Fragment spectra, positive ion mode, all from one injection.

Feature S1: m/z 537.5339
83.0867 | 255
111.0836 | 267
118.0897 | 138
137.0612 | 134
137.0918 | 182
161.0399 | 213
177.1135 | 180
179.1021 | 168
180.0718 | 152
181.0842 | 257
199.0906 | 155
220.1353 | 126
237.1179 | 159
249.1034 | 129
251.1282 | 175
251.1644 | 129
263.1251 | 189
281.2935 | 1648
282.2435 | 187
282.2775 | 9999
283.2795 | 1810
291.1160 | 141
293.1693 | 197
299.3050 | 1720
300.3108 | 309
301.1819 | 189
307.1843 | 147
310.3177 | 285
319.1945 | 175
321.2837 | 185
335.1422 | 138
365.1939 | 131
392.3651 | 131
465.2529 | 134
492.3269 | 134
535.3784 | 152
Ion C34H69N2O2+, likely [M+H]+ of C34H68N2O2; structure open. This scan alone may not settle the call. Confidence 0.93. Observed at 10.5 min.
Fragment ions: m/z 281.2935 C18H37N2+ | m/z 282.2775 C18H36NO+ | m/z 299.3050 C18H39N2O+
Possible structures for C34H68N2O2 [M+H]+ (probability): N-[2-(hexadecanoylamino)ethyl]hexadecanamide, CCCCCCCCCCCCCCCC(=O)NCCNC(=O)CCCCCCCCCCCCCCC (0.45) | something else (0.55)

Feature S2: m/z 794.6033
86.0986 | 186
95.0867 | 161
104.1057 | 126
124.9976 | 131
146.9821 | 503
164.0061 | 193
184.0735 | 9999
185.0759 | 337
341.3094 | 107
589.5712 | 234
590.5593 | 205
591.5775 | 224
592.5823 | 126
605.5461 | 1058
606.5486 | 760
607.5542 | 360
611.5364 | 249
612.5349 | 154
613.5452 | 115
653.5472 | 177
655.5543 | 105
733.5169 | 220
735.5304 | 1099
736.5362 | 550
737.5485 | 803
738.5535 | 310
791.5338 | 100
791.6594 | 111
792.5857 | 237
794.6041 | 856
Probably PC O-38:5, C46H84NO7P, as [M+H]+. This scan alone may not settle the call. Confidence 0.71. Observed at 10.6 min.
Fragment ions: m/z 735.5304 C43H76O7P+ loss of C3H9N | m/z 737.5485 C43H78O7P+ loss of C3H7N | m/z 794.6041 C46H85NO7P+ (precursor)

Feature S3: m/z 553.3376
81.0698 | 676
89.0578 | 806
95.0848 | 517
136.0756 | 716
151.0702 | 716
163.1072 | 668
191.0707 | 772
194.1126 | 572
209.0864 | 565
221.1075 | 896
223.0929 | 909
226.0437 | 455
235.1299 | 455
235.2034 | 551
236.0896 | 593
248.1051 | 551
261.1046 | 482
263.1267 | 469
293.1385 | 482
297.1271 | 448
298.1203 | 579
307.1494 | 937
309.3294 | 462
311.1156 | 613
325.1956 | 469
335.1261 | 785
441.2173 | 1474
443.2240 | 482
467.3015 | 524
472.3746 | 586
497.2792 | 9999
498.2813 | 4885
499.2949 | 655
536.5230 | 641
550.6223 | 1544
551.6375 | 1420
Best ion formula, uncertain: C32H51NaO4P+. This ion alone may not settle the call. Confidence 0.57. Observed at 10.6 min.
Fragment ions: m/z 81.0698 C6H9+ | m/z 95.0848 C7H11+ | m/z 235.2034 C14H28NaO+ | m/z 441.2173 C24H35NaO4P+ | m/z 497.2792 C28H43NaO4P+ loss of C4H8

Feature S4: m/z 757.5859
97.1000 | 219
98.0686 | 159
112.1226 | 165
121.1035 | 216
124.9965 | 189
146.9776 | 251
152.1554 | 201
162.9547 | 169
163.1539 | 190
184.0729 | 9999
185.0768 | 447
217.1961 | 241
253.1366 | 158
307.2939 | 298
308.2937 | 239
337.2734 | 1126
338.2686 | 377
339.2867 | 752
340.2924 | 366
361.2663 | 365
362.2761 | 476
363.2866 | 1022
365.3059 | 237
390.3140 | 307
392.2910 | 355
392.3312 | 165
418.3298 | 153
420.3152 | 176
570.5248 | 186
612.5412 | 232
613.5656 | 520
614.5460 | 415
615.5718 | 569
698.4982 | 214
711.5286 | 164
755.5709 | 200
A weak lead: SM 37:3;O3, C42H81N2O7P, [M+H]+. Confidence 0.60. Observed at 10.6 min.
Fragment ions: m/z 337.2734 C21H37O3+

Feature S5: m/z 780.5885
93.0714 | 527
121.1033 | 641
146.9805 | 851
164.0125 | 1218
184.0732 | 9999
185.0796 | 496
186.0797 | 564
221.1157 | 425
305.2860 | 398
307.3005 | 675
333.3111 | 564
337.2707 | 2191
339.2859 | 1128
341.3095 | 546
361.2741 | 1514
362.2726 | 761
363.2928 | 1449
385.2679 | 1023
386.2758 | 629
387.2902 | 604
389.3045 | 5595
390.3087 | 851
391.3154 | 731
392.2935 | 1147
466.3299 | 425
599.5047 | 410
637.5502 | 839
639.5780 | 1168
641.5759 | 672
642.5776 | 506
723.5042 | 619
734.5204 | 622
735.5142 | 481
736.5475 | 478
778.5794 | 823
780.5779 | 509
Best ion formula, uncertain: C45H83NO7P+. Observed at 10.6 min.
Fragment ions: m/z 185.0796 C9H13O4+ | m/z 361.2741 C23H37O3+ | m/z 363.2928 C26H37N+• | m/z 387.2902 C25H39O3+ | m/z 389.3045 C25H41O3+ | m/z 392.2935 C27H38NO+ | m/z 466.3299 C23H49NO6P+ | m/z 637.5502 C36H78O6P+

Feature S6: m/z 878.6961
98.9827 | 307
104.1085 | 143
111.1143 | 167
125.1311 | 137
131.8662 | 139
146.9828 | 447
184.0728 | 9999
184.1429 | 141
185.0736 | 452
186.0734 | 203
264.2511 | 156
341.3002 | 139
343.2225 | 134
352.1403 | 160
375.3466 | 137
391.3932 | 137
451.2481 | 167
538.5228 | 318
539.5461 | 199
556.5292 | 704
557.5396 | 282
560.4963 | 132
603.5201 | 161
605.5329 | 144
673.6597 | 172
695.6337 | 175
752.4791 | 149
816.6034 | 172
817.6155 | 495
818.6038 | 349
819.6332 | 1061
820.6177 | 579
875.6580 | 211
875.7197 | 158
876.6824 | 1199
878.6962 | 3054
Ion C52H97NO7P+, likely [M+H]+ of C52H96NO7P; structure open. Confidence 0.82. Observed at 10.7 min.
Fragment ions: m/z 556.5292 C34H70NO4+ | m/z 820.6177 C48H87NO7P+ loss of C4H10 | m/z 878.6962 C52H97NO7P+ (precursor)

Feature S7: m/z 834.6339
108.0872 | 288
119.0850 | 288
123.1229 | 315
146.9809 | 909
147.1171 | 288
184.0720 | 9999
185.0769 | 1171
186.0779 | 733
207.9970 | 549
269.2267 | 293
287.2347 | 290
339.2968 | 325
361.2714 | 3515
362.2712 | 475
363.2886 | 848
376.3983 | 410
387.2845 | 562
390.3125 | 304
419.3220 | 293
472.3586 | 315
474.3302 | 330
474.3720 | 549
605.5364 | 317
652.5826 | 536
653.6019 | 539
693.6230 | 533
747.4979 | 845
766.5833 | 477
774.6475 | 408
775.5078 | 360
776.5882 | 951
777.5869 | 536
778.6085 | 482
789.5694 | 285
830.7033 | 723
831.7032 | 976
Best ion formula, uncertain: C49H89NO7P+. This scan alone may not settle the call. Confidence 0.72. Observed at 10.7 min.
Fragment ions: m/z 361.2714 C23H37O3+ | m/z 363.2886 C23H39O3+ | m/z 652.5826 C47H74N+ | m/z 653.6019 C48H77+ | m/z 778.6085 C46H85NO6P+ loss of C3H4O

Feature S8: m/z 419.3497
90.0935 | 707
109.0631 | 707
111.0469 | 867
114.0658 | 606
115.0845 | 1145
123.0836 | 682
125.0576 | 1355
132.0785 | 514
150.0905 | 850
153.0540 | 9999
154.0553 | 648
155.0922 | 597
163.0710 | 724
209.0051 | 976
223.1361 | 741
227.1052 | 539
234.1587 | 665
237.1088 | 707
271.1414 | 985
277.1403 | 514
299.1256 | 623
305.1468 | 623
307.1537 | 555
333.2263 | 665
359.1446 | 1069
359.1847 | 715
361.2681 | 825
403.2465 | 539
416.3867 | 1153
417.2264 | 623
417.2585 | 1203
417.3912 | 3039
Ion C27H47O3+, likely [M+H]+ of C27H46O3; structure open. This scan alone may not settle the call. Confidence 0.75. Observed at 10.7 min.
Fragment ions: m/z 153.0540 C8H9O3+

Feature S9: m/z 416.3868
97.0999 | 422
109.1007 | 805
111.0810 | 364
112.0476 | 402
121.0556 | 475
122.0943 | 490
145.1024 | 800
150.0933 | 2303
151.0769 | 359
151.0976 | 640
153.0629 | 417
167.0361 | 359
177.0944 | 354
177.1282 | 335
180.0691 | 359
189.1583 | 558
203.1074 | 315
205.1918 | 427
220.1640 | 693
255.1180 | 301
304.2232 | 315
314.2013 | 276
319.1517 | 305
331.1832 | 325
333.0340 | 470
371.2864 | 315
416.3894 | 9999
Best ion formula, uncertain: C28H50NO+. This scan alone may not settle the call. Observed at 10.8 min.

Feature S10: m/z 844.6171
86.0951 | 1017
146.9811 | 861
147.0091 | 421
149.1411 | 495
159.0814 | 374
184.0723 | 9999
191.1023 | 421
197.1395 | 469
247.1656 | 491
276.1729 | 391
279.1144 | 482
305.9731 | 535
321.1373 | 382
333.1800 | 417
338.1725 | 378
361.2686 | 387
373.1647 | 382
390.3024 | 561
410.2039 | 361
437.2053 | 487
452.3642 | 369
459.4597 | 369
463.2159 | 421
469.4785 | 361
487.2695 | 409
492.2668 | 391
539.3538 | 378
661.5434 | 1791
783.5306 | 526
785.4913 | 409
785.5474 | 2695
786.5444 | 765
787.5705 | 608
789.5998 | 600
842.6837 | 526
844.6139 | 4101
Best ion formula, uncertain: C48H88NNaO7P+. Confidence 0.56. Observed at 10.9 min.
Fragment ions: m/z 146.9811 C2H5NaO4P+ | m/z 247.1656 C14H24NaO2+ | m/z 333.1800 C14H31NaO5P+ | m/z 437.2053 C21H35NaO6P+ | m/z 785.5474 C45H79NaO7P+ loss of C3H9N | m/z 844.6139 C48H88NNaO7P+ (precursor)

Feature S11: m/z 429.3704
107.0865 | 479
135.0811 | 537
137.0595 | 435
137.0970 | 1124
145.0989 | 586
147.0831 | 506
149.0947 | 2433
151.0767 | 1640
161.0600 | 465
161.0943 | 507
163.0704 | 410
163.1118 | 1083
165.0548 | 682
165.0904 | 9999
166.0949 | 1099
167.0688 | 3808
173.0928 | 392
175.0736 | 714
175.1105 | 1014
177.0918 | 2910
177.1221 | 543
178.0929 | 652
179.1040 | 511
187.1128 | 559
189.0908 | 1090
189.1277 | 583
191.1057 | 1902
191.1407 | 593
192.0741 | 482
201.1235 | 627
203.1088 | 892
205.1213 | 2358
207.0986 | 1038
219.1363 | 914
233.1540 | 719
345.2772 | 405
Ion formula C29H49O2+; adduct and structure open. This scan alone may not settle the call. Confidence 0.97. Observed at 11.0 min.
Fragment ions: m/z 135.0811 C9H11O+ | m/z 137.0595 C8H9O2+ | m/z 161.0600 C10H9O2+ | m/z 163.1118 C11H15O+ | m/z 165.0904 C10H13O2+ | m/z 175.1105 C12H15O+ | m/z 189.0908 C12H13O2+ | m/z 189.1277 C13H17O+ | m/z 191.1057 C12H15O2+ | m/z 205.1213 C13H17O2+ | m/z 233.1540 C15H21O2+ | m/z 345.2772 C23H37O2+ loss of C6H12

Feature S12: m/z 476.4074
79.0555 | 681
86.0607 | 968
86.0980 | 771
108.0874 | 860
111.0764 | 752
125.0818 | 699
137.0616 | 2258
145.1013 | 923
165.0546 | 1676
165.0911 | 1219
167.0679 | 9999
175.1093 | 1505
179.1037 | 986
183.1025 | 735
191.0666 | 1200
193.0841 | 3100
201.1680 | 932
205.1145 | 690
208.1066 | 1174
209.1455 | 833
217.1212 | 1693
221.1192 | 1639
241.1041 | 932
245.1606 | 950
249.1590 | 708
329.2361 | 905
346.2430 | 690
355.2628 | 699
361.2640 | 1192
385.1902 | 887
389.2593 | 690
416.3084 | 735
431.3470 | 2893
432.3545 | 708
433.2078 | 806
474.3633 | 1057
Best ion formula, uncertain: C30H54NO3+. This scan alone may not settle the call. Much of the strong signal is not assigned to this ion. Observed at 11.0 min.

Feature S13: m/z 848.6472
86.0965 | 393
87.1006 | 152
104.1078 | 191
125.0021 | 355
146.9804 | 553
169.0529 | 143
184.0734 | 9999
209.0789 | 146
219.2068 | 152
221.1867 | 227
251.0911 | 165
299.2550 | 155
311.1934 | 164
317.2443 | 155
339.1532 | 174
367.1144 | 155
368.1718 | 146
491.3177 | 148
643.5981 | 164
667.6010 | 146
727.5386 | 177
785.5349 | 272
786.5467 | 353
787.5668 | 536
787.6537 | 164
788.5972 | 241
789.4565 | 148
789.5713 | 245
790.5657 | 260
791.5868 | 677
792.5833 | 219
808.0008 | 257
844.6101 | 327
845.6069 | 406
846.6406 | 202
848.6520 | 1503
A weak lead: PC O-42:6, C50H90NO7P, [M+H]+. This scan alone may not settle the call. Confidence 0.69. Observed at 11.1 min.

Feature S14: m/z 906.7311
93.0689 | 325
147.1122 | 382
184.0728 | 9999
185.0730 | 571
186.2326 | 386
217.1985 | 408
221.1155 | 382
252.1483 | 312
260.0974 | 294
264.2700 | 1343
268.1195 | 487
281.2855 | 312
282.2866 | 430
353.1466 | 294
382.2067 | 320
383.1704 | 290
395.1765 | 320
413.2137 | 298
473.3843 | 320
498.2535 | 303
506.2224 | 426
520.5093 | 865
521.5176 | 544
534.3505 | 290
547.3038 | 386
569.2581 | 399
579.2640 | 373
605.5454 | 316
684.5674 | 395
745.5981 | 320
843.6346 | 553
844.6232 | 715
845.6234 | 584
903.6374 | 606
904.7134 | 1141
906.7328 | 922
A weak lead: PC O-46:5, C54H100NO7P, [M+H]+. This scan alone may not settle the call. Confidence 0.69. Observed at 11.1 min.
Fragment ions: m/z 520.5093 C34H66NO2+ | m/z 906.7328 C54H101NO7P+ (precursor)

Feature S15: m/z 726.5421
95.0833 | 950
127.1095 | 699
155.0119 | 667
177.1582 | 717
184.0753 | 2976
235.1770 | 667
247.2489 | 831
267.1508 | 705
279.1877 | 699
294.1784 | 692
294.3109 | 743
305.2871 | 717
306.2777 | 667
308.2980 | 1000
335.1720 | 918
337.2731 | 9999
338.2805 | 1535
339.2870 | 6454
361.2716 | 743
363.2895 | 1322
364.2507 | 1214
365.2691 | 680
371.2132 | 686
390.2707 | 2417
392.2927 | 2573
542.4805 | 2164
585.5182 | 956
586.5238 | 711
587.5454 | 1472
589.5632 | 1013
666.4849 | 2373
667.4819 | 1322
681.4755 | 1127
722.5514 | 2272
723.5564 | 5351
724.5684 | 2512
Ion formula C41H77NO7P+; adduct and structure open. Observed at 11.1 min.

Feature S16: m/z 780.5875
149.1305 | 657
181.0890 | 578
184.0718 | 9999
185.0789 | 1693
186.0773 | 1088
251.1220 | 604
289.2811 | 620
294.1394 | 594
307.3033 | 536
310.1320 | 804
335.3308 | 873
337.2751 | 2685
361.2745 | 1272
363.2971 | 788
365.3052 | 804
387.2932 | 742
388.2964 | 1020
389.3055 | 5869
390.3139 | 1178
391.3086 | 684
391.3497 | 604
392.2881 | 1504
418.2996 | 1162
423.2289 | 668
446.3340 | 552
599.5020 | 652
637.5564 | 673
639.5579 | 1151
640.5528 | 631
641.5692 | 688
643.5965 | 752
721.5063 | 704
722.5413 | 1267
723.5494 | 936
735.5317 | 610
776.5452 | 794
Best ion formula, uncertain: C45H83NO7P+. Confidence 0.78. Observed at 11.2 min.
Fragment ions: m/z 335.3308 C23H43O+ | m/z 337.2751 C24H35N+• | m/z 361.2745 C23H37O3+ | m/z 365.3052 C23H41O3+ | m/z 388.2964 C21H43NO3P+ | m/z 389.3055 C25H41O3+ | m/z 423.2289 C23H36O5P+ | m/z 599.5020 C39H67O4+ | m/z 637.5564 C43H73O3+ | m/z 639.5579 C42H73NO3+• | m/z 735.5317 C43H76O7P+ loss of C2H7N

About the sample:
Organism or sample type: Homo sapiens
MS platform: maXis
Sample: extract: ethyl acetate and methanol; clinical group: cystic fibrosis; material: sputum; method: Bruker maXis Impact II, C18 reversed-phase LC-MS/MS
Title: Longitudinal CF Sputum Samples
Accession: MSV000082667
